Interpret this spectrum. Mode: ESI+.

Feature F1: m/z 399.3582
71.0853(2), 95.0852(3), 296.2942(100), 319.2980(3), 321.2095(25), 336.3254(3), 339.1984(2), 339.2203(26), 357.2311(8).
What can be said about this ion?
Likely pendecamaine, CCCCCCCCCCCCCCCC(=O)NCCC[N+](C)(C)CC(=O)[O-] or a close isomer (C23H46N2O3, [M+H]+). Likely class: Carboxylic acids and derivatives. A better scan would help confirm this. The spectrum may be mixed. Elutes at 2.5 min. Collision energy 35.
Ranked candidates for C23H46N2O3 [M+H]+: pendecamaine, CCCCCCCCCCCCCCCC(=O)NCCC[N+](C)(C)CC(=O)[O-] 0.75; none of these 0.25
Peaks: m/z 296.2942 C19H38NO+

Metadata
Source: Homo sapiens
MS platform: Obitrap ID-X Tribrid
This injection: decomposition stage: Fresh; time: 2-10 days (fresh, pre-placement); material: tibial bone; clinical group: deceased body donor; method: reversed-phase C18, positive ESI, lipidomics
Dataset: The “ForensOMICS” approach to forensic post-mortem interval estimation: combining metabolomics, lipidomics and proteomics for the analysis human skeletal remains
